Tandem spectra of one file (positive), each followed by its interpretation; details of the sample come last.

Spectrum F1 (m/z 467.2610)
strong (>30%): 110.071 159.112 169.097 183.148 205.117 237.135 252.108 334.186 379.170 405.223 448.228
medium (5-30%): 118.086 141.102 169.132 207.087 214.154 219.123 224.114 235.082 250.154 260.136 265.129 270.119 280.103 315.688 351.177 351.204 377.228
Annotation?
Small ions: 118.086 C5H12NO2+, 110.071 C5H8N3+. Commonly read as 110.071 (histidine immonium), though other structures fit. RT = 3.0 min

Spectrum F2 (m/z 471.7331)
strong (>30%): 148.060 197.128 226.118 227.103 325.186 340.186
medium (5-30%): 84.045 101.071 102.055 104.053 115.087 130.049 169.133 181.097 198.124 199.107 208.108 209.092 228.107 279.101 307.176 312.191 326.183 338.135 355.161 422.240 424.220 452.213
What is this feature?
Small ions: 130.049 C5H8NO3+, 115.087 C5H11N2O+, 102.055 C4H8NO2+, 101.071 C4H9N2O+, 84.045 C4H6NO+. RT = 3.2 min

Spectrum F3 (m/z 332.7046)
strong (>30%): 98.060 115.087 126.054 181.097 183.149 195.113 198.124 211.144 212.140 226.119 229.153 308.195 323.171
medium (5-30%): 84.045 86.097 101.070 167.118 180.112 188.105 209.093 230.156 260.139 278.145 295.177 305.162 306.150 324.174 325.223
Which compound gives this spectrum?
Small ions: 115.087 C5H11N2O+, 101.070 C4H9N2O+, 86.097 C5H12N+, 84.045 C4H6NO+. Commonly read as 84.045 (glutamate or glutamine fragment), though other structures fit. RT = 3.3 min

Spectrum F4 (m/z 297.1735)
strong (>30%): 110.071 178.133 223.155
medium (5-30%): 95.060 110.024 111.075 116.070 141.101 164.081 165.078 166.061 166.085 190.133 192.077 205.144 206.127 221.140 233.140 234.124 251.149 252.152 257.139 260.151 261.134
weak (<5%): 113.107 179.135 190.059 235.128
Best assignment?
Small ions: 110.071 C5H8N3+, 95.060 C5H7N2+. Commonly read as 110.071 (histidine immonium), though other structures fit. RT = 3.2 min

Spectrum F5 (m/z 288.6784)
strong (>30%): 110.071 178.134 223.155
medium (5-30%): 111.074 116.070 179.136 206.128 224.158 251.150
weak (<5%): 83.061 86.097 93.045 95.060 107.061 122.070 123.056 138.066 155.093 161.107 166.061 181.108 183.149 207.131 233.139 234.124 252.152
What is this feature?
Unknown. RT = 3.2 min

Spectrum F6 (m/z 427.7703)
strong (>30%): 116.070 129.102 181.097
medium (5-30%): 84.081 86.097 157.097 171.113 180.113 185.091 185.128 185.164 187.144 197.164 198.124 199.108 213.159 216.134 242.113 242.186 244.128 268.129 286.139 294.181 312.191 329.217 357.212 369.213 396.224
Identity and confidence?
Small ions: 116.070 C5H10NO2+, 86.097 C5H12N+, 84.081 C5H10N+. Commonly read as 86.097 (leucine or isoleucine immonium), though other structures fit. RT = 3.1 min

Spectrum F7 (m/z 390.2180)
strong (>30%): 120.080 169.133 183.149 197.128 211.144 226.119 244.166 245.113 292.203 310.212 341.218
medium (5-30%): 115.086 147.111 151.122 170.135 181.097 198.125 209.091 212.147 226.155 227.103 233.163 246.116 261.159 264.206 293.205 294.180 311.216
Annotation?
Small ions: 120.080 C8H10N+, 115.086 C5H11N2O+. Commonly read as 120.080 (phenylalanine immonium), though other structures fit. RT = 3.1 min

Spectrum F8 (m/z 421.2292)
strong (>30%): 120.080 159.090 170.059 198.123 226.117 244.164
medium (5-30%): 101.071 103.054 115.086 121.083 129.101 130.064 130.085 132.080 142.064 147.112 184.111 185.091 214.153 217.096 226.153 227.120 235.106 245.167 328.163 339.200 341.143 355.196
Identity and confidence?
Small ions: 147.112 C6H15N2O2+, 142.064 C10H8N+, 130.064 C9H8N+, 115.086 C5H11N2O+, 103.054 C8H7+, 101.071 C4H9N2O+. Commonly read as 130.064 (indole methylene), though other structures fit. RT = 3.0 min

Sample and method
Organism or sample type: Homo sapiens
Acquired on: maXis
Method: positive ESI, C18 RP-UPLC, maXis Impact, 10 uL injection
Material: breast milk
Clinical group: healthy
Extract: methanol-water (4:1)
MassIVE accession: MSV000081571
